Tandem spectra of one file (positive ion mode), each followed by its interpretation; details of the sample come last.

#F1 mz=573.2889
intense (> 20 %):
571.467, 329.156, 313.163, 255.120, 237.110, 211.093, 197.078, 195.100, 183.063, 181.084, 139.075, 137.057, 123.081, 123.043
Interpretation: Tentative formulas, best first: C26H46NaO12+ (score 0.11, explains 95%). Observed at 9.9 min.

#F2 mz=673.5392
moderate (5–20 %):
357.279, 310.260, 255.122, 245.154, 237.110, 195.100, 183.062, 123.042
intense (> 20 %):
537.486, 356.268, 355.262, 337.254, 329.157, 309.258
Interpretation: Best ion formula, uncertain: C42H73O6+. This ion alone may not settle the call. Observed at 10.0 min.
Peak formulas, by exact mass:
537.486: C34H65O4+
357.279: C24H37O2+
355.262: C24H35O2+
337.254: C24H33O+
309.258: C23H33+
255.122: C13H19O5+
245.154: C16H21O2+

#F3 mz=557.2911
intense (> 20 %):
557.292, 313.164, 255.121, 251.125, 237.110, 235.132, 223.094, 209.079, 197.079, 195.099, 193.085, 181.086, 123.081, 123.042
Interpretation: Tentative formulas, best first: C26H46NaO11+ (score 0.11, explains 100%). Observed at 10.0 min.

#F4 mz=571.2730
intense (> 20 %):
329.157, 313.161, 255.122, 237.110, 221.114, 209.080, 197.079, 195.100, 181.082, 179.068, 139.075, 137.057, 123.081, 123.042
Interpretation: No annotation. Observed at 10.0 min.

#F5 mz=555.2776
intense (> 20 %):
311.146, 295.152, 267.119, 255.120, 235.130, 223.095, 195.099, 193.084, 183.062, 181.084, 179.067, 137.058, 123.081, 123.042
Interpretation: Unassigned. Observed at 10.1 min.

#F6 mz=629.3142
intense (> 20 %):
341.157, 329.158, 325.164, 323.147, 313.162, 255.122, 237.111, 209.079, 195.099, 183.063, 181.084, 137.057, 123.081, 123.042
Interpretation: No confident match or formula. Observed at 10.1 min.

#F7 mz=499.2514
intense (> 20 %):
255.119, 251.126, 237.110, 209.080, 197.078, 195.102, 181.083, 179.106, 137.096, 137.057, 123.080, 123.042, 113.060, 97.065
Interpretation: Best ion formula, uncertain: C23H40NaO10+. Observed at 10.1 min.
Peak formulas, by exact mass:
255.119: C20H15+
237.110: C11H18NaO4+
195.102: C11H15O3+
181.083: C8H14NaO3+
137.096: C9H13O+
113.060: C6H9O2+
97.065: C6H9O+

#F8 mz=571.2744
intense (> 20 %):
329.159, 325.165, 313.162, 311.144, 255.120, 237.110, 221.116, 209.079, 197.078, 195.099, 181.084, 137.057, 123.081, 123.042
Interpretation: Not annotated. Observed at 10.2 min.

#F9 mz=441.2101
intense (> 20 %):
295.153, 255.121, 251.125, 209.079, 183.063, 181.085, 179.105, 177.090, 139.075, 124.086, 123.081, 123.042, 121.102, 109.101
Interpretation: Likely formula C20H34O9 ([M+Na]+, ion C20H34NaO9+). A better scan would help confirm this. Observed at 10.2 min.
Peak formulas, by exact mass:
255.121: C11H20NaO5+
251.125: C12H20NaO4+
183.063: C7H12NaO4+
179.105: C9H16NaO2+
177.090: C9H14NaO2+
139.075: C8H11O2+
121.102: C9H13+
109.101: C8H13+

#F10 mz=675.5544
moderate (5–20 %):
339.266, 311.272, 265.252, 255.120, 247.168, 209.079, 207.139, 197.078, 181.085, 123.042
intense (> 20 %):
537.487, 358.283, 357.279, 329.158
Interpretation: Likely formula C42H74O6 ([M+H]+, ion C42H75O6+). A better scan would help confirm this. Observed at 10.2 min.
Chance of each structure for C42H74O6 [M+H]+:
CCCCCCC(O)CCCCCCCCCCC(=O)OC1CCC2(C)C(CCC3C2CC(O)C2(C)C(C(C)CCC(=O)O)CCC32)C1 (in silico) 7%
CCCCCCC(O)CCCCCCCCCCC(=O)OC1CCC2(C)C(C1)CC(O)C1C2CCC2(C)C(C(C)CCC(=O)O)CCC12 (in silico) 5%
none of these 88%
Peak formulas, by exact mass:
537.487: C34H65O4+
357.279: C24H37O2+
311.272: C23H35+
265.252: C18H33O+
247.168: C16H23O2+
207.139: C13H19O2+

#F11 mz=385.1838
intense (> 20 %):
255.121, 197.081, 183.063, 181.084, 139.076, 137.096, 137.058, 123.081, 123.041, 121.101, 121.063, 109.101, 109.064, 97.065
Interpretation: Tentative formulas, best first: C17H30NaO8+ (score 0.12, explains 100%). Observed at 10.3 min.

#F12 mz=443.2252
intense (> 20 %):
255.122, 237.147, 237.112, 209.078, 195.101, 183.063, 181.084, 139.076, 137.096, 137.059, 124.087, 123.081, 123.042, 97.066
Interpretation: Best ion formula, uncertain: C20H36NaO9+. A better scan would help confirm this. Observed at 10.4 min.
Peak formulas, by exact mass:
183.063: C7H12NaO4+
181.084: C8H14NaO3+
139.076: C8H11O2+
137.096: C9H13O+
97.066: C6H9O+

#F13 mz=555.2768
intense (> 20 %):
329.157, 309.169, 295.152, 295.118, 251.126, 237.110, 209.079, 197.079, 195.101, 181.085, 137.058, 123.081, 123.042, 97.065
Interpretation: Tentative formulas, best first: C26H44NaO11+ (score 0.11, explains 96%). Observed at 10.4 min.

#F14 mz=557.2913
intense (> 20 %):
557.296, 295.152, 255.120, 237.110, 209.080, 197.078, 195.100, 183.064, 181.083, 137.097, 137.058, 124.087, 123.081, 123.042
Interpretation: Small ions: 137.097 C9H13O+. Tentative formulas, best first: C26H46NaO11+ (score 0.12, explains 100%). Observed at 10.5 min.

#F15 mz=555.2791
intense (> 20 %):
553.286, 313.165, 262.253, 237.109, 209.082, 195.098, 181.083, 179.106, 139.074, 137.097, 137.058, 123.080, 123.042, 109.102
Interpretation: Small ions: 137.097 C9H13O+, 109.102 C8H13+. Observed at 10.5 min.

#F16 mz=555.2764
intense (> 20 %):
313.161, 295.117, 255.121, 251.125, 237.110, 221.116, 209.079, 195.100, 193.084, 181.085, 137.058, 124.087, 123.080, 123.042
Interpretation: Unknown. Observed at 10.5 min.

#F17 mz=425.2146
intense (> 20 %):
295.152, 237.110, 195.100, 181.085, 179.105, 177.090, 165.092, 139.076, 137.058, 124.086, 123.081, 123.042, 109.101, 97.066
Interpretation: Likely formula C20H34O8 ([M+Na]+, ion C20H34NaO8+). A better scan would help confirm this. Observed at 10.5 min.
Peak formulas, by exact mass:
295.152: C14H24NaO5+
237.110: C11H18NaO4+
181.085: C8H14NaO3+
179.105: C9H16NaO2+
177.090: C9H14NaO2+
165.092: C10H13O2+
139.076: C8H11O2+
109.101: C8H13+
97.066: C6H9O+

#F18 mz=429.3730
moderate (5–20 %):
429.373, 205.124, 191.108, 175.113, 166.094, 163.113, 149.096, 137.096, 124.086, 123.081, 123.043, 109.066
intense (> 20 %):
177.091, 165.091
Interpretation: Best ion formula, uncertain: C29H49O2+. Observed at 10.6 min.
Chance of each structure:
C=C(C)CCCC(C)CCCC(C)CCCC1(C)CCc2c(C)c(O)c(C)c(C)c2O1 as [M+H]+ 24%
Tocopherylquinone, CC1=C(C)C(=O)C(CCC(C)(O)CCCC(C)CCCC(C)CCCC(C)C)=C(C)C1=O as [M+H-H2O]+ 8%
C=C(C)C(CCC(C)CCCC(C)C)CCC1(C)CCc2c(C)c(O)c(C)c(C)c2O1 as [M+H]+ 4%
none of these 64%
Peak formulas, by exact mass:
429.373: C29H49O2+ (precursor)
205.124: C13H17O2+
191.108: C12H15O2+
177.091: C11H13O2+
175.113: C12H15O+
165.091: C10H13O2+
163.113: C11H15O+
149.096: C10H13O+
137.096: C9H13O+
109.066: C7H9O+

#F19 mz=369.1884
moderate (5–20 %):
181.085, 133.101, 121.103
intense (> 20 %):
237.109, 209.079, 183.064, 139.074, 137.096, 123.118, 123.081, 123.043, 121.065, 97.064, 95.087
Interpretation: Best ion formula, uncertain: C17H30NaO7+. A better scan would help confirm this. Observed at 10.6 min.
Peak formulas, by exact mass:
237.109: C11H18NaO4+
183.064: C7H12NaO4+
139.074: C6H12NaO2+
137.096: C9H13O+
133.101: C10H13+
123.118: C9H15+
121.103: C9H13+
121.065: C8H9O+
97.064: C6H9O+
95.087: C7H11+

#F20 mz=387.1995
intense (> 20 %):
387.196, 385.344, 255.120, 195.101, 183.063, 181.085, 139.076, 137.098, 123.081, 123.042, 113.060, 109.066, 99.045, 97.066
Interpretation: Best ion formula, uncertain: C17H32NaO8+. A better scan would help confirm this. Observed at 10.7 min.
Peak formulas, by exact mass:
387.196: C17H32NaO8+ (precursor)
255.120: C11H20NaO5+
183.063: C7H12NaO4+
181.085: C8H14NaO3+
139.076: C8H11O2+
113.060: C6H9O2+
109.066: C7H9O+
99.045: C5H7O2+
97.066: C6H9O+

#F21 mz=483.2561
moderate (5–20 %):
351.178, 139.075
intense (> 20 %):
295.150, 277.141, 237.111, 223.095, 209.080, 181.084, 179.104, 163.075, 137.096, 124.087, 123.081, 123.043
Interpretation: Tentative formulas, best first: C23H40NaO9+ (score 0.16, explains 100%). Observed at 10.7 min.

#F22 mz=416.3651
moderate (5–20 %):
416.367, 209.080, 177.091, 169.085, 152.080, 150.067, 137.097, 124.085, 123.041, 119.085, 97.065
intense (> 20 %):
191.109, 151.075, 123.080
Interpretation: Small ions: 137.097 C9H13O+. Observed at 10.7 min.

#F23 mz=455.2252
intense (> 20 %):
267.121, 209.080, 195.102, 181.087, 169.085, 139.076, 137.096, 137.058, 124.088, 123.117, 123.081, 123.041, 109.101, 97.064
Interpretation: Small ions: 123.117 C9H15+, 109.101 C8H13+. Tentative formulas, best first: C21H36NaO9+ (score 0.15, explains 96%). Observed at 10.9 min.

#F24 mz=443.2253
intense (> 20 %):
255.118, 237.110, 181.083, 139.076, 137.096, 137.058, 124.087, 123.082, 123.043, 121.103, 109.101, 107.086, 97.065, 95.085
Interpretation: Best ion formula, uncertain: C20H36NaO9+. A better scan would help confirm this. Observed at 10.9 min.
Peak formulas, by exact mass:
237.110: C11H18NaO4+
181.083: C8H14NaO3+
139.076: C8H11O2+
137.096: C9H13O+
109.101: C8H13+
107.086: C8H11+
97.065: C6H9O+
95.085: C7H11+

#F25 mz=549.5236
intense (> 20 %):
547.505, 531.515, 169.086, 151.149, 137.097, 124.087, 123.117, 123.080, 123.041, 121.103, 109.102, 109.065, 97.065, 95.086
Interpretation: Precursor loses H2O to 531.515. Small ions: 151.149 C11H19+, 123.117 C9H15+, 121.103 C9H13+, 109.102 C8H13+, 95.086 C7H11+. Observed at 11.0 min.

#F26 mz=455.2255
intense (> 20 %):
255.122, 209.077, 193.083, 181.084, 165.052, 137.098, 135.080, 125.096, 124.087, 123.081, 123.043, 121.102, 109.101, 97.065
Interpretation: Small ions: 121.102 C9H13+, 109.101 C8H13+. Observed at 11.0 min.

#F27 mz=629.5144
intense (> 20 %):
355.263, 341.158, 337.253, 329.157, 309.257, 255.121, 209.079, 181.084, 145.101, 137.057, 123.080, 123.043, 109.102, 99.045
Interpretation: Small ions: 109.102 C8H13+, 99.045 C5H7O2+. Observed at 11.2 min.

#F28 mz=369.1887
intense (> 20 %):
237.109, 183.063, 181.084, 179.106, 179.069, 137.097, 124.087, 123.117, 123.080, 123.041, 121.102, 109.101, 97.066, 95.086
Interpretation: Best ion formula, uncertain: C17H30NaO7+. This ion alone may not settle the call. Observed at 11.2 min.
Peak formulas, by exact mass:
237.109: C11H18NaO4+
183.063: C7H12NaO4+
181.084: C8H14NaO3+
179.069: C8H12NaO3+
137.097: C9H13O+
123.117: C9H15+
121.102: C9H13+
109.101: C8H13+
97.066: C6H9O+
95.086: C7H11+

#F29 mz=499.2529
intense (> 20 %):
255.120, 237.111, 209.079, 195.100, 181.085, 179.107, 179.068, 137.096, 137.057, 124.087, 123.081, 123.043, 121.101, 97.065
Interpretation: Best ion formula, uncertain: C23H40NaO10+. Observed at 11.2 min.
Peak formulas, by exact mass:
255.120: C11H20NaO5+
195.100: C9H16NaO3+
179.107: C11H15O2+
179.068: C8H12NaO3+
137.096: C9H13O+
121.101: C9H13+
97.065: C6H9O+

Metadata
Organism listed for the study: Homo sapiens
Mass spectrometer: maXis
Extract: ethanol
Method: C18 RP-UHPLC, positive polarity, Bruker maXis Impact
Title: CIAO C18-LC-MS/MS Positive Polarity
